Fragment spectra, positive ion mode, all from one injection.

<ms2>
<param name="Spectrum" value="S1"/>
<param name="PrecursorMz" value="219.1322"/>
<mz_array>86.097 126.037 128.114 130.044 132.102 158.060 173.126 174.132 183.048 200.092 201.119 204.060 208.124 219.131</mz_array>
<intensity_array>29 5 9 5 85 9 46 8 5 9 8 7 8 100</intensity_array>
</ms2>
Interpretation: Losses from the precursor: CH2O2 to 173.126. Observed at 0.6 min.

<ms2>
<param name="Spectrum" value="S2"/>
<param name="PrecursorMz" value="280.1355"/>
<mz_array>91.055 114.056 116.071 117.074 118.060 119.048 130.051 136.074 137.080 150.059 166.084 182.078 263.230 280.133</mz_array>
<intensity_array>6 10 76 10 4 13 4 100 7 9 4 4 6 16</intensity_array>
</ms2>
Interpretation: Low-mass fragments fit 116.071 C5H10NO2+, 114.056 C5H8NO2+, 91.055 C7H7+. Observed at 0.7 min.

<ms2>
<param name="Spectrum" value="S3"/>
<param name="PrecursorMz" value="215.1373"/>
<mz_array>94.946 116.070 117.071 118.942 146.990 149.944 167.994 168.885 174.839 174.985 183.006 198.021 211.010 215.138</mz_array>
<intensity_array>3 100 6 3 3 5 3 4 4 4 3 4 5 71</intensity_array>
<ann>"" "C5H10NO2+ (loss of C5H9NO)" "C9H9+ (loss of CH10N2O3)" "" "" "" "" "" "" "" "" "" "" "C10H19N2O3+ precursor"</ann>
</ms2>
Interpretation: C10H19N2O3+; most likely C10H18N2O3 as [M+H]+. No structure assigned. A better scan would help confirm this. Observed at 0.6 min.

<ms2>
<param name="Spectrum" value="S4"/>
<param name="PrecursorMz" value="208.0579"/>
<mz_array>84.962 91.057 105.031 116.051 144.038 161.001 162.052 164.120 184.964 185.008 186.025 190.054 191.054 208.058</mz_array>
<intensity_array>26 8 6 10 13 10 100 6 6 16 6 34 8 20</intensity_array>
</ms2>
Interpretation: Losses from the precursor: CH2O2 to 162.052. Observed at 1.5 min.

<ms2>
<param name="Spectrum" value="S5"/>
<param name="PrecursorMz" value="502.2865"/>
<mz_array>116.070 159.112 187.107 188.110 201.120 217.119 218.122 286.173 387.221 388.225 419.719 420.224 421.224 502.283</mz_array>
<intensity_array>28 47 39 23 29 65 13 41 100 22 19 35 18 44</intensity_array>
<ann>"C5H10NO2+" "" "C8H15N2O3+" "" "" "C9H17N2O4+" "" "C8H24N5O6+" "C17H31N4O6+" "" "" "C20H30N5O5+ (loss of C2H10O3)" "" "C22H40N5O8+ precursor"</ann>
</ms2>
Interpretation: C22H40N5O8+; most likely C22H39N5O8 as [M+H]+. No structure assigned. Likely class: Carboxylic acids and derivatives. A better scan would help confirm this. Observed at 2.0 min.
Structure candidates for C22H39N5O8 [M+H]+, most likely first: 31% CC(C)C(NC(=O)C(N)CO)C(=O)NC(C(=O)NC(C(=O)N1CCCC1C(=O)O)C(C)O)C(C)C; 69% none of these

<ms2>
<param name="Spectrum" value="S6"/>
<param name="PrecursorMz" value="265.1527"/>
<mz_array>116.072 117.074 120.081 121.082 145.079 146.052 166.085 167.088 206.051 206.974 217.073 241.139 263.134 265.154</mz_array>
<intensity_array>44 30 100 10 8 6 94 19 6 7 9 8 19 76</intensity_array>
<ann>"C5H10NO2+" "" "C8H10N+" "" "" "" "C9H12NO2+ (loss of C5H9NO)" "" "" "" "" "" "" "C14H21N2O3+ precursor"</ann>
</ms2>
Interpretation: Tentative composition C14H21N2O3+. A better scan would help confirm this. Observed at 1.9 min.
Structure candidates for C14H20N2O3 [M+H]+, most likely first: 14% 2-(5-aminopentanoylamino)-3-phenylpropanoic acid, NCCCCC(=O)NC(Cc1ccccc1)C(=O)O; 3% 2-(4-aminopentanoylamino)-3-phenylpropanoic acid, CC(N)CCC(=O)NC(Cc1ccccc1)C(=O)O; 83% none of these

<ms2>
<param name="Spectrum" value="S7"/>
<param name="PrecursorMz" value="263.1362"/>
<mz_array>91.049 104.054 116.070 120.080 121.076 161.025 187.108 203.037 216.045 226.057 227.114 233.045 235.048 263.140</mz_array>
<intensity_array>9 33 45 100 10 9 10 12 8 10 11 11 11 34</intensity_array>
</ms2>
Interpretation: Losses from the precursor: 2 H2O to 227.114. Low-mass fragments fit 116.070 C5H10NO2+. Observed at 1.8 min.

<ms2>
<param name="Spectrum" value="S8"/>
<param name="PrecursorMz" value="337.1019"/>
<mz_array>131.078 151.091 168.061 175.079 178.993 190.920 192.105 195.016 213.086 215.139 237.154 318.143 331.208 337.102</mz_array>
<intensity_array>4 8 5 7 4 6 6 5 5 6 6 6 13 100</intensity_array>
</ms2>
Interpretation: Tentative composition C18H18NaO5+. This ion alone may not settle the call. Observed at 0.7 min.

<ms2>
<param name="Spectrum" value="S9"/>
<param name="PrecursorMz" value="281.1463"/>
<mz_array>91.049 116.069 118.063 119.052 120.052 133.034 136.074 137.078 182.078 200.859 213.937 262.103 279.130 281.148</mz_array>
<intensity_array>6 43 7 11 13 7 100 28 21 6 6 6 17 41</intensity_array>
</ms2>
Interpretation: No confident match or formula. Observed at 0.6 min.

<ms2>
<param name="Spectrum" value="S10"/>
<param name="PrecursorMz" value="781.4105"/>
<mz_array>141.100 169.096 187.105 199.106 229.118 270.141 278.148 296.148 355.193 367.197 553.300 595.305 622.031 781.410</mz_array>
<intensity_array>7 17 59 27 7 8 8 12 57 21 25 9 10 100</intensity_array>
<ann>"" "" "" "" "" "C7H20N5O6+" "" "" "" "" "" "" "" "C35H57N8O12+ precursor"</ann>
</ms2>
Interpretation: Tentative composition C35H57N8O12+. Observed at 2.0 min.

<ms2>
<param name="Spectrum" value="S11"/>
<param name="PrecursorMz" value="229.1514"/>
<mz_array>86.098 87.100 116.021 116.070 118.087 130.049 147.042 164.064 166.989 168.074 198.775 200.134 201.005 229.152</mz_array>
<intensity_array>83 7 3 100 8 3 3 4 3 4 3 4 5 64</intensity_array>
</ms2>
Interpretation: Low-mass fragments fit 118.087 C5H12NO2+. Observed at 0.9 min.

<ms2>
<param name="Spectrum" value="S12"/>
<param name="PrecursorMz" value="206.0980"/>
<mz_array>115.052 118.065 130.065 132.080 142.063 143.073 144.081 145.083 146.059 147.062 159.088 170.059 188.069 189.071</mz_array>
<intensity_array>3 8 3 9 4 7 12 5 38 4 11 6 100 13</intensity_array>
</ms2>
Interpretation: Tentative composition C15H12N+. Possibly formed in the source. Much of the strong signal is not assigned to this ion. Observed at 0.9 min.

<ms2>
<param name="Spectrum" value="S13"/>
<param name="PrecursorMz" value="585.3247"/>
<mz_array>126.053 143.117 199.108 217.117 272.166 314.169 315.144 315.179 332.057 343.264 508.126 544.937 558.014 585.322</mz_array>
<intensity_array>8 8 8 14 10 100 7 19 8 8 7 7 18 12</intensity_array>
<ann>"" "" "C9H15N2O3+" "" "C17H22NO2+" "" "" "" "" "" "" "" "" "C26H45N6O9+ precursor"</ann>
</ms2>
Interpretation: C26H45N6O9+; most likely C26H44N6O9 as [M+H]+. No structure assigned. Likely class: Polypeptides. A better scan would help confirm this. Observed at 1.9 min.
Structure candidates for C26H44N6O9 [M+H]+, most likely first: 14% CC(N)C(=O)NC(C(=O)NC(C(=O)N1CCCC1C(=O)N1CCCC1C(=O)NC(C(=O)O)C(C)O)C(C)O)C(C)C (in silico); 86% none of these

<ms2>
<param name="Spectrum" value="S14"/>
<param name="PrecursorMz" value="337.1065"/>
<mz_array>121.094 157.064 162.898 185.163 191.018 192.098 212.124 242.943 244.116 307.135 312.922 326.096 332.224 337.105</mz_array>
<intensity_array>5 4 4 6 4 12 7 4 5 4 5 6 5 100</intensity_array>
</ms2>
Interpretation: The ion is C18H18NaO5+. This ion alone may not settle the call. Observed at 1.3 min.

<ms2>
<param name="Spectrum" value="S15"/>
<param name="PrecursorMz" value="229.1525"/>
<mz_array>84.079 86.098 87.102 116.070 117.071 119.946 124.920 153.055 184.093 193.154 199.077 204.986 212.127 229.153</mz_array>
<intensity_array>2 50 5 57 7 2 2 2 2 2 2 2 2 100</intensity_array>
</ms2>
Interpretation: Low-mass fragments fit 116.070 C5H10NO2+. Observed at 0.8 min.

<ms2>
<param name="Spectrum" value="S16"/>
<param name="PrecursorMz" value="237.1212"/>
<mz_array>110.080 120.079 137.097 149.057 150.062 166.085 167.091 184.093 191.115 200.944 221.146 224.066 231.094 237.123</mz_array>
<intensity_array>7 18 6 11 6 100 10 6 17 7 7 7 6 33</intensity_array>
<ann>"" "C6H11NNa+" "C9H13O+" "C7H10NaO2+ (loss of C3H8N2O)" "" "C7H13NNaO2+ (loss of C3H5NO)" "" "" "C9H16N2NaO+ (loss of CH2O2)" "" "" "" "" "C10H18N2NaO3+ precursor"</ann>
</ms2>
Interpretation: C10H18N2NaO3+; most likely C10H18N2O3 as [M+Na]+. No structure assigned. Likely class: Carboxylic acids and derivatives. Observed at 1.0 min.

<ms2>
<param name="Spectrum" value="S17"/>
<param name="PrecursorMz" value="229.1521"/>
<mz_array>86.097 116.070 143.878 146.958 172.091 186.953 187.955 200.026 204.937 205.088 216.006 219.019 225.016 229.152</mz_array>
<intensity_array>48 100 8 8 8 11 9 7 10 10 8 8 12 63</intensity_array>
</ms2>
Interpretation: Low-mass fragments fit 86.097 C5H12N+. Commonly read as 86.097 (leucine or isoleucine immonium), though other structures fit. Observed at 0.7 min.

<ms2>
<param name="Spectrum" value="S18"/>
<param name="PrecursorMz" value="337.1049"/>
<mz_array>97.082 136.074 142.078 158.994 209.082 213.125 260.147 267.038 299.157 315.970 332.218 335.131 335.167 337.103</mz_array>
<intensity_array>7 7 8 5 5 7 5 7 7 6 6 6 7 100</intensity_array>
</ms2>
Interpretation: The ion is C18H18NaO5+. This ion alone may not settle the call. Observed at 0.7 min.

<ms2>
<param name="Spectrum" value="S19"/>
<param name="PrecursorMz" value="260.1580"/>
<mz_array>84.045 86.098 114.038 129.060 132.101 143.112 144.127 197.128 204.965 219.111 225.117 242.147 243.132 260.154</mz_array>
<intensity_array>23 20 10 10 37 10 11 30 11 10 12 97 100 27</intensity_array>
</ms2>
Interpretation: Losses from the precursor: NH3 to 243.132, H2O to 242.147. Candidate ion formulas, none certain: C9H23N3NaO4+ (score 0.08, explains 44%). Observed at 0.6 min.

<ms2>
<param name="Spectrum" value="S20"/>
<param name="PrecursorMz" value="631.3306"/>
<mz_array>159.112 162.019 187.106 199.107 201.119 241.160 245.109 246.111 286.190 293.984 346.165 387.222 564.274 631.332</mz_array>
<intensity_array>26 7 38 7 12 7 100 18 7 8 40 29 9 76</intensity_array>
<ann>"C7H15N2O2+" "" "" "C9H15N2O3+" "" "C17H21O+" "" "" "" "C6H4N3O11+" "" "" "" "C27H47N6O11+ precursor"</ann>
</ms2>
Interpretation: C27H47N6O11+; most likely C27H46N6O11 as [M+H]+. No structure assigned. A better scan would help confirm this. Observed at 1.9 min.

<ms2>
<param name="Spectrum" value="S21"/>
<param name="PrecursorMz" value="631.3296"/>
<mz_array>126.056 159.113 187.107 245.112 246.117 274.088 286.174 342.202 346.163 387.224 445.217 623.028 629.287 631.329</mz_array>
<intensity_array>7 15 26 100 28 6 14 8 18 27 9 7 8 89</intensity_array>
<ann>"C6H8NO2+" "C7H15N2O2+" "" "" "" "" "" "C16H28N3O5+" "" "" "" "" "" "C27H47N6O11+ precursor"</ann>
</ms2>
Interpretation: C27H47N6O11+; most likely C27H46N6O11 as [M+H]+. No structure assigned. A better scan would help confirm this. Observed at 1.9 min.

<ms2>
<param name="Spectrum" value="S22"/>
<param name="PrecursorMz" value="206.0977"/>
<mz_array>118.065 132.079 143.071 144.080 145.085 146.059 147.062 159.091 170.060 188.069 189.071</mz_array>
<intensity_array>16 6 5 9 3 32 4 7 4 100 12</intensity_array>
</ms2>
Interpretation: Tentative composition C15H12N+. Possibly formed in the source. Much of the strong signal is not assigned to this ion. Observed at 0.9 min.

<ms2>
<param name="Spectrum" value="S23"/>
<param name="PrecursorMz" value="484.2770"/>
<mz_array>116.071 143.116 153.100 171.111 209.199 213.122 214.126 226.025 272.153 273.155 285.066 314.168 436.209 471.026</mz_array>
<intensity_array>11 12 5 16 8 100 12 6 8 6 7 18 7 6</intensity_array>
<ann>"C5H10NO2+" "" "" "" "" "" "" "" "" "C11H21N4O4+" "" "C9H24N5O7+" "" ""</ann>
</ms2>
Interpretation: C22H38N5O7+; most likely C22H37N5O7 as [M+H]+. No structure assigned. Observed at 1.8 min.

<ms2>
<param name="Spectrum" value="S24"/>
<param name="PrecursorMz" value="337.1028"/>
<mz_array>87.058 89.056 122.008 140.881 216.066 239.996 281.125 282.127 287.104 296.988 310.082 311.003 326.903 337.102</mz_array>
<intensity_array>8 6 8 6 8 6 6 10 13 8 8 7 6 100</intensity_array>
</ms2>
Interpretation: The ion is C18H18NaO5+. This ion alone may not settle the call. Observed at 0.6 min.

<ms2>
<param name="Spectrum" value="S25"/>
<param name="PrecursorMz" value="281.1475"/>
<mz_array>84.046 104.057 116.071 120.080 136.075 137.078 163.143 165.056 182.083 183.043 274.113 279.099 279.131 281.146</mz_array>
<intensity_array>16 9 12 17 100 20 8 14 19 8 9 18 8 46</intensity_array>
<ann>"C4H6NO+" "" "C5H10NO2+" "C8H10N+" "C8H10NO+" "" "" "" "" "" "" "" "" ""</ann>
</ms2>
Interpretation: C14H21N2O4+; most likely C14H20N2O4 as [M+H]+. No structure assigned. A better scan would help confirm this. Observed at 0.6 min.
Structure candidates for C14H20N2O4 [M+H]+, most likely first: 18% Tyrosyl-Valine, CC(C)C(NC(=O)C(N)Cc1ccc(O)cc1)C(=O)O; 7% CCCC(NC(=O)C(N)Cc1ccc(O)cc1)C(=O)O (in silico); 75% none of these

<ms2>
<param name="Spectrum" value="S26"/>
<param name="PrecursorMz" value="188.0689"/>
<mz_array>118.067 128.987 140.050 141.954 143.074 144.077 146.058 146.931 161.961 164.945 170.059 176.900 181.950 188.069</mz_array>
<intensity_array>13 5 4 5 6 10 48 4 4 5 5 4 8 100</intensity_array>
<ann>"" "" "" "" "" "C8H11NNa+ (loss of CO2)" "C7H9NNaO+ (loss of C2H2O)" "" "" "" "C9H9NNaO+ (loss of H2O)" "" "" "C9H11NNaO2+ precursor"</ann>
</ms2>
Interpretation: C9H11NNaO2+; most likely C9H11NO2 as [M+Na]+. No structure assigned. A better scan would help confirm this. Observed at 0.9 min.

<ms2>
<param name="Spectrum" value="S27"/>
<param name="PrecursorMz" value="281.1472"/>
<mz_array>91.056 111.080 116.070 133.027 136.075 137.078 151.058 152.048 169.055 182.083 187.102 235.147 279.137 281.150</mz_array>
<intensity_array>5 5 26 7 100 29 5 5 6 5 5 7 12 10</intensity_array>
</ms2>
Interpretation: Low-mass fragments fit 116.070 C5H10NO2+. Observed at 0.7 min.

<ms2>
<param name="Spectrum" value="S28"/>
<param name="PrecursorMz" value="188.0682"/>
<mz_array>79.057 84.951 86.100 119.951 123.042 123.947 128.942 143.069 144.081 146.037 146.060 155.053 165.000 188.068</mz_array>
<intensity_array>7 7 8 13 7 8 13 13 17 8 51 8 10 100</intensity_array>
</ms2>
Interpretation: Tentative composition C9H11NNaO2+. A better scan would help confirm this. Observed at 0.9 min.

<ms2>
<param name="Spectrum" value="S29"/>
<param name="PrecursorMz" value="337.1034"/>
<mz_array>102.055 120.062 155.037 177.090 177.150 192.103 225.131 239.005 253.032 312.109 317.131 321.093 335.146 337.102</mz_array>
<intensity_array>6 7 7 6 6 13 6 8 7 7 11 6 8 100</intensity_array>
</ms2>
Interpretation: Tentative composition C18H18NaO5+. This ion alone may not settle the call. Observed at 0.7 min.

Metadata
Sample origin: Homo sapiens
Instrument: impact
Study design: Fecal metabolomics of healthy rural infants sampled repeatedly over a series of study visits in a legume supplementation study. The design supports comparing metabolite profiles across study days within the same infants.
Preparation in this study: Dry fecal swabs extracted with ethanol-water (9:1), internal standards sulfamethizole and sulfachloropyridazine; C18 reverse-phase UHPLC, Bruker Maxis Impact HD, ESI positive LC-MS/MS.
This injection: clinical group: healthy; method: C18 reverse phase, ESI positive, Maxis Impact HD; extract: ethanol-water (9:1); time: day 2; material: feces
Data set: Malawi Legume Study
Keywords: Stool, metabolomics
MassIVE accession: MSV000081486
